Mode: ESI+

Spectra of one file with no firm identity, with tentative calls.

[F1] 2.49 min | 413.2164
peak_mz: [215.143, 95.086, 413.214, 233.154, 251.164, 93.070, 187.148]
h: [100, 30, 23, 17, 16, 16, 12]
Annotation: Mass differences fit C6H10O5 to 251.164, C6H12O6 to 233.154. Ion formula probably C21H33O8+.
Candidates for C21H32O8 [M+H]+, with the chance of each: C=C(C(=O)OC1OC(CO)C(O)C(O)C1O)C1CC(O)C(C)C2CCC(C)=CC12 12%; CC(=COC1OC(CO)C(O)C(O)C1O)C1CC2(C)C(=CC1=O)C(O)CCC2C 3%; something else 85%

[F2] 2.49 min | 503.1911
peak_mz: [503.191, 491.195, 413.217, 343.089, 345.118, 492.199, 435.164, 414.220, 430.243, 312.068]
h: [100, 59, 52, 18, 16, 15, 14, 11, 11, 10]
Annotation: Composition C26H31O10+; not identified further. This scan alone may not settle the call.

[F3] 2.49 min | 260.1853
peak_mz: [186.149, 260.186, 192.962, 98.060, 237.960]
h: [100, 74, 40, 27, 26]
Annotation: Ion formula probably C13H26NO4+.

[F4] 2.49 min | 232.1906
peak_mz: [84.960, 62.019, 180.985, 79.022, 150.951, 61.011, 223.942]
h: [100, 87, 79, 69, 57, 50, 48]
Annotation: Ion formula probably C12H26NO3+. Some main peaks are unassigned, so the spectrum may be mixed.

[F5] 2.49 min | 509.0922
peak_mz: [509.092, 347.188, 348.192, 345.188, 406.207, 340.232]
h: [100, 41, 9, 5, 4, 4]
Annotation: Composition C22H21O14+; not identified further. This scan alone may not settle the call.

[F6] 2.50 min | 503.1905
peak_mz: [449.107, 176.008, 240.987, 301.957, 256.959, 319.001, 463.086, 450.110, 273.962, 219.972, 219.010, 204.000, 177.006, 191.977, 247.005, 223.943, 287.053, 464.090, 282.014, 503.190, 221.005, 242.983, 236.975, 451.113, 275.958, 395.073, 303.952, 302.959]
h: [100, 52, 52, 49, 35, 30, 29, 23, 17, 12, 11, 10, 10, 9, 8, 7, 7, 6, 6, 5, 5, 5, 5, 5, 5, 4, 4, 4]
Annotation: Composition C26H31O10+; not identified further. This scan alone may not settle the call. Some main peaks are unassigned, so the spectrum may be mixed.

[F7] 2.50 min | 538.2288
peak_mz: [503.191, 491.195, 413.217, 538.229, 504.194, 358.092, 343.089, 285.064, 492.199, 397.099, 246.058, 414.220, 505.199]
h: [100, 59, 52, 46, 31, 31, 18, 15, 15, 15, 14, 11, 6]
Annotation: Mass differences fit H2O + NH3 to 503.191. Composition C26H36NO11+; not identified further. This scan alone may not settle the call.

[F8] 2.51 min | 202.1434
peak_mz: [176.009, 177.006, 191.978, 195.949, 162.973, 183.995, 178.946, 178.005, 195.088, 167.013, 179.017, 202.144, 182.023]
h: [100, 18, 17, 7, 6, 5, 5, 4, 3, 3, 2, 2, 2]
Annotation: Composition C10H20NO3+; not identified further. This scan alone may not settle the call. Some main peaks are unassigned, so the spectrum may be mixed.

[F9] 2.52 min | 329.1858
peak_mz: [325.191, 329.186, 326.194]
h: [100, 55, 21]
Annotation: Ion formula probably C19H25N2O3+. This scan alone may not settle the call. Some main peaks are unassigned, so the spectrum may be mixed.

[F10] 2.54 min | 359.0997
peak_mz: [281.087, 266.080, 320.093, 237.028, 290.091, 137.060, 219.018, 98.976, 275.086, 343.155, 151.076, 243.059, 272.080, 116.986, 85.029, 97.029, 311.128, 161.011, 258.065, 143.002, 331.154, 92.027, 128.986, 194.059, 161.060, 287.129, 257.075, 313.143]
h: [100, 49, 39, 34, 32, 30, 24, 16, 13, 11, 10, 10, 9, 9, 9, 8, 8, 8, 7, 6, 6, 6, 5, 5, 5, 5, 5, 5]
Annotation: By mass alone: 151.076 C9H11O2+, 137.060 C8H9O2+, 97.029 C5H5O2+, 85.029 C4H5O2+.

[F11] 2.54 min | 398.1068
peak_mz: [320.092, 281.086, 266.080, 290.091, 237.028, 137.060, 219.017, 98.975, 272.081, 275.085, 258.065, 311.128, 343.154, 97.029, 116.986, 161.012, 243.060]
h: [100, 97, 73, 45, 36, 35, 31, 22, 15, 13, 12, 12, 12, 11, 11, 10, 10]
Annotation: By mass alone: 137.060 C8H9O2+, 97.029 C5H5O2+.

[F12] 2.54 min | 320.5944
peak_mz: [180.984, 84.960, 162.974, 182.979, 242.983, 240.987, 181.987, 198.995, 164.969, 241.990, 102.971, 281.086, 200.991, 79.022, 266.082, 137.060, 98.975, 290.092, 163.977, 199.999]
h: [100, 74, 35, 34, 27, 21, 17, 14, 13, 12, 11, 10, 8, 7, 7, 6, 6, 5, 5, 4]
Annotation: Reads as inorganic or metal-containing ion.

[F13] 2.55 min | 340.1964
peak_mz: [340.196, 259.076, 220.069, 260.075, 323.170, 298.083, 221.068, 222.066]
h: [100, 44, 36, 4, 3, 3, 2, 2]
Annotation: Composition C14H30NO8+; not identified further. This scan alone may not settle the call.

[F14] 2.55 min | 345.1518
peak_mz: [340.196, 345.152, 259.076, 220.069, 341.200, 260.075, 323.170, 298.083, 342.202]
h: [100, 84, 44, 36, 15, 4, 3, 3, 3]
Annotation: Composition C14H26NaO8+; not identified further. This ion alone may not settle the call. Some main peaks are unassigned, so the spectrum may be mixed.

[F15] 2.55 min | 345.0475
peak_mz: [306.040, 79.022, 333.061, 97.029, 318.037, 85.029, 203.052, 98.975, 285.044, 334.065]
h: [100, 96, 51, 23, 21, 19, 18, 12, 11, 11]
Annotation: Mass differences fit HCN to 318.037. By mass alone: 97.029 C5H5O2+, 85.029 C4H5O2+.

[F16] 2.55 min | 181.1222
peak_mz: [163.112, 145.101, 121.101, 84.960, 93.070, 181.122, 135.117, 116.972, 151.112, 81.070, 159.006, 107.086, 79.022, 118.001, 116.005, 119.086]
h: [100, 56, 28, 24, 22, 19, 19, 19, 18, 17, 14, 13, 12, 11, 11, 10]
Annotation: Mass differences fit H2O to 163.112, 2 H2O to 145.101, CH2O2 to 135.117, C2H4O2 to 121.101. Likely formula C11H16O2 ([M+H]+, ion C11H17O2+).
Candidates for C11H16O2 [M+H]+, with the chance of each: Dihydroactinidiolide, CC1(C)CCCC2(C)OC(=O)C=C12 39%; 7E,10-undecadien-4-olide, C=CCC=CCCC1CCC(=O)O1 8%; 5-(4-methylcyclohex-3-en-1-yl)oxolan-2-one, CC1=CCC(C2CCC(=O)O2)CC1 4%; something else 49%

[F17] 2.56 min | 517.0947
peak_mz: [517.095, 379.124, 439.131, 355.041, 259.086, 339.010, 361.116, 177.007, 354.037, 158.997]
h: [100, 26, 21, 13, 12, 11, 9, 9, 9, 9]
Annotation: Mass differences fit C6H10O5 to 355.041. Ion formula probably C22H22NaO13+. This ion alone may not settle the call.

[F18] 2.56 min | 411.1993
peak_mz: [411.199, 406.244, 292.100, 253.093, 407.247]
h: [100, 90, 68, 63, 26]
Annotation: Composition C19H32NaO8+; not identified further. This ion alone may not settle the call. Some main peaks are unassigned, so the spectrum may be mixed.

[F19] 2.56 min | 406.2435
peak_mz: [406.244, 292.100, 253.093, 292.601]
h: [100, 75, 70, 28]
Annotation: Composition C19H36NO8+; not identified further. This scan alone may not settle the call.
